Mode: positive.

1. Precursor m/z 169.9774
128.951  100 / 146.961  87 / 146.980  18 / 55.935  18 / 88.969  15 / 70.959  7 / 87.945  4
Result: Reads as inorganic or metal-containing ion. Confidence 0.80. RT = 1002 s

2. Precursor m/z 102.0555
85.029  100 "C4H5O2+ (loss of NH3)" / 102.055  30 "precursor" / 56.966  27 / 60.045  18 "C2H6NO+ (loss of C2H2O)" / 79.019  14 / 57.034  14 "C3H5O+ (loss of CH3NO)" / 84.045  11 "C4H6NO+ (loss of H2O)" / 88.024  10 / 97.008  10 / 87.068  8 / 56.050  7 "C3H6N+ (loss of CH2O2)" / 74.061  7 "C3H8NO+ (loss of CO)"
Result: Likely formula C4H7NO2 ([M+H]+, ion C4H8NO2+). Confidence 0.75. RT = 1003 s.
Chance of each structure for C4H7NO2 [M+H]+: 0.17 Acetoacetamide, CC(=O)CC(N)=O; 0.83 other

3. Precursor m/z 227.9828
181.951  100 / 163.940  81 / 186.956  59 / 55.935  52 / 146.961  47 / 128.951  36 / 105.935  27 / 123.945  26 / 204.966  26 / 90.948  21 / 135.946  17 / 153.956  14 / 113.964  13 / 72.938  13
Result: Reads as inorganic or metal-containing ion. Confidence 0.80. RT = 1003 s

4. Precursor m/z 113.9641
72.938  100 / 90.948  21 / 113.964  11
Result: Likely iron adduct ion: FeC2H4NO+. Confidence 0.96. RT = 1003 s

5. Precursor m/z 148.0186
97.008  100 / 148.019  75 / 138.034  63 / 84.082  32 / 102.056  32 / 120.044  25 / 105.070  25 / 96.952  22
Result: No confident formula. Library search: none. RT = 1004 s

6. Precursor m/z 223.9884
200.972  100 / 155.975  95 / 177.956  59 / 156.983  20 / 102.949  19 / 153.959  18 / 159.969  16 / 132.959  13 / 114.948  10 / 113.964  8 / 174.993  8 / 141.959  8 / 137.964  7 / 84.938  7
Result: Reads as inorganic or metal-containing ion. Confidence 0.80. RT = 1004 s

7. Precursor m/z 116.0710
70.066  100 "C4H8N+ (loss of CH2O2)" / 116.071  31 "precursor" / 74.938  24 / 92.949  13 / 88.076  7 "C4H10NO+ (loss of CO)"
Result: [M+H]+ of C5H9NO2; probably Proline, O=C(O)C1CCCN1 or a near isomer. Confidence 0.70. RT = 1004 s.
Chance of each structure for C5H9NO2 [M+H]+: 0.35 Proline, O=C(O)C1CCCN1; 0.65 other

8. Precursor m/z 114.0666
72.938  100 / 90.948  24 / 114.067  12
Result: Ion formula probably C4H8N3O+. Some main peaks are unassigned, so the spectrum may be mixed. RT = 1004 s

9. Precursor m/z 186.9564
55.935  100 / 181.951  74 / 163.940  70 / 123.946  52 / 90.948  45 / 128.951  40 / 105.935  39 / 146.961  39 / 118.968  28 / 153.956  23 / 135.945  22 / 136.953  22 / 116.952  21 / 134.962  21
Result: Reads as inorganic or metal-containing ion. Confidence 0.80. RT = 1004 s

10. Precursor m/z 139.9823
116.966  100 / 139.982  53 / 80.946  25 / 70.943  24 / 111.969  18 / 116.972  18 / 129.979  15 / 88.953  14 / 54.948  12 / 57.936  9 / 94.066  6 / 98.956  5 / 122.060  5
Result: Reads as inorganic or metal-containing ion. Confidence 0.80. RT = 1004 s

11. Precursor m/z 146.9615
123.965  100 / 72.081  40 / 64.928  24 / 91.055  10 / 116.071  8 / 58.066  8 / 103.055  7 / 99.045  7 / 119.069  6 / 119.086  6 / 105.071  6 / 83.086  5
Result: Reads as inorganic or metal-containing ion. A better scan would help confirm this. Confidence 0.78. RT = 1005 s

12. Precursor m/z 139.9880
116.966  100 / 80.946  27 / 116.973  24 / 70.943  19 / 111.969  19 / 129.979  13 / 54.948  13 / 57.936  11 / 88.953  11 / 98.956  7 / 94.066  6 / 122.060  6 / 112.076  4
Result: Reads as inorganic or metal-containing ion. Confidence 0.80. RT = 1005 s

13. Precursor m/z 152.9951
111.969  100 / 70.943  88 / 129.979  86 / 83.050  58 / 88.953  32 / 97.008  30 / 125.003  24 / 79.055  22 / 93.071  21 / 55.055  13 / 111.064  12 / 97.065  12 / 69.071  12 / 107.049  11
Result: No confident formula. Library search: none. RT = 1005 s

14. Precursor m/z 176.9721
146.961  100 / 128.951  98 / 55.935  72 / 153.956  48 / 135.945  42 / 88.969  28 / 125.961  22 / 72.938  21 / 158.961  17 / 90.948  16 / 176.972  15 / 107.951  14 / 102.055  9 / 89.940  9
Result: Reads as inorganic or metal-containing ion. Confidence 0.80. RT = 1005 s

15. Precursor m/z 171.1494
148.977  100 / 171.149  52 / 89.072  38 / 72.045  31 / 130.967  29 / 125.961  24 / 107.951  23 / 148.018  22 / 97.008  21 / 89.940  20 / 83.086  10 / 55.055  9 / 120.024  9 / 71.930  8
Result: Ion formula probably C9H19N2O+. Some main peaks are unassigned, so the spectrum may be mixed. RT = 1005 s

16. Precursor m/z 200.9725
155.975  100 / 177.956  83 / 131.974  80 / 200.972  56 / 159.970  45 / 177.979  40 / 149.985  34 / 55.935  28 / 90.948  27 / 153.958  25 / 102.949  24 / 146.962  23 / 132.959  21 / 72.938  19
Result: Reads as inorganic or metal-containing ion. Confidence 0.80. RT = 1006 s

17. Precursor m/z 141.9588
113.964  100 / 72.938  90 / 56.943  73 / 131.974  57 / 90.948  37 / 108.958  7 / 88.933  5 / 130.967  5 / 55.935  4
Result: Reads as inorganic or metal-containing ion. Confidence 0.80. RT = 1006 s

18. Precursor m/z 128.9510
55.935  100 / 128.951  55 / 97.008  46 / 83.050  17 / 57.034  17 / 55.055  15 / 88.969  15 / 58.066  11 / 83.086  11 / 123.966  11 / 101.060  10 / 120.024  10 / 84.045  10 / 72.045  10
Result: Reads as inorganic or metal-containing ion. A better scan would help confirm this. Confidence 0.78. RT = 1006 s

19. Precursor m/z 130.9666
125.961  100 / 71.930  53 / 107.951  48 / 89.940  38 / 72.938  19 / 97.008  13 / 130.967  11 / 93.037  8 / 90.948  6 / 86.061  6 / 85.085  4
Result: Reads as inorganic or metal-containing ion. Confidence 0.80. RT = 1007 s

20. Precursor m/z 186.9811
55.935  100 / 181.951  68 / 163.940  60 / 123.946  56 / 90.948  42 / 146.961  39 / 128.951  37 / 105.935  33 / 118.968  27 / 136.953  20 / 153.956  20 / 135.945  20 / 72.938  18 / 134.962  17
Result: Reads as inorganic or metal-containing ion. Confidence 0.80. RT = 1007 s

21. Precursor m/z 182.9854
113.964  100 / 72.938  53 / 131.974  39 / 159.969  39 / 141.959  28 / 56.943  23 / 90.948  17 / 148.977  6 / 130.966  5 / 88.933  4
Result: Reads as inorganic or metal-containing ion. Confidence 0.80. RT = 1007 s

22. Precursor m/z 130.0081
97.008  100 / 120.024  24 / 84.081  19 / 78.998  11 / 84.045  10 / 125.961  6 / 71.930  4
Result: Likely aluminium adduct ion: AlC3H5NO3+. Confidence 0.52. RT = 1007 s

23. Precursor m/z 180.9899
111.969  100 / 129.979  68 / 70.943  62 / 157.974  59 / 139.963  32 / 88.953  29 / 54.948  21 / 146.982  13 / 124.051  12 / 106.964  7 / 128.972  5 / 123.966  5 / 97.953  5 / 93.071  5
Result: Reads as inorganic or metal-containing ion. Confidence 0.80. RT = 1008 s

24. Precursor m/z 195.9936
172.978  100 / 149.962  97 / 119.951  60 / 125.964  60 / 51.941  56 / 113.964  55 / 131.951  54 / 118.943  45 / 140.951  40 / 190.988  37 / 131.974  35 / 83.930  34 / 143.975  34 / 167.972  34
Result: Reads as inorganic or metal-containing ion. Confidence 0.80. RT = 1008 s

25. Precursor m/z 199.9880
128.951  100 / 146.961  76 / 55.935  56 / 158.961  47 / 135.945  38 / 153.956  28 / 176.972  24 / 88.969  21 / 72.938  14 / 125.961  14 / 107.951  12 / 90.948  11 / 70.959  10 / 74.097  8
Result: Reads as inorganic or metal-containing ion. Confidence 0.80. RT = 1008 s

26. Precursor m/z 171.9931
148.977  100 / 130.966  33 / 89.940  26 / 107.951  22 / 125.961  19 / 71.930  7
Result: Reads as inorganic or metal-containing ion. Confidence 0.80. RT = 1008 s

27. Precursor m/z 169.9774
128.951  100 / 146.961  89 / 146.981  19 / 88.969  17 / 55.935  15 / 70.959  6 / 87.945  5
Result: Reads as inorganic or metal-containing ion. Confidence 0.80. RT = 1008 s

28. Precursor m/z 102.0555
85.029  100 "C4H5O2+ (loss of NH3)" / 102.055  28 "precursor" / 56.966  23 / 60.045  16 "C2H6NO+ (loss of C2H2O)" / 79.019  12 / 57.034  12 "C3H5O+ (loss of CH3NO)" / 88.024  11 / 97.008  10 / 84.045  9 "C4H6NO+ (loss of H2O)" / 87.068  7 / 56.050  7 "C3H6N+ (loss of CH2O2)" / 74.061  6 "C3H8NO+ (loss of CO)"
Result: Likely formula C4H7NO2 ([M+H]+, ion C4H8NO2+). Confidence 0.75. RT = 1008 s.
Chance of each structure for C4H7NO2 [M+H]+: 0.17 Acetoacetamide, CC(=O)CC(N)=O; 0.83 other

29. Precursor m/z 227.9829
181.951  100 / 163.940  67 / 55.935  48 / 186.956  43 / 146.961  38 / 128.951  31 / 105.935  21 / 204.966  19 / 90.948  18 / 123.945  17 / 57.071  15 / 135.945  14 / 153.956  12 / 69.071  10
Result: Reads as inorganic or metal-containing ion. Confidence 0.80. RT = 1008 s

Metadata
Organism or sample type: Homo sapiens
Study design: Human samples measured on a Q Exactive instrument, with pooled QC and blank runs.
Method: Q Exactive
Dataset: data grenoble-08-06-2020-blabla
Keywords: chu
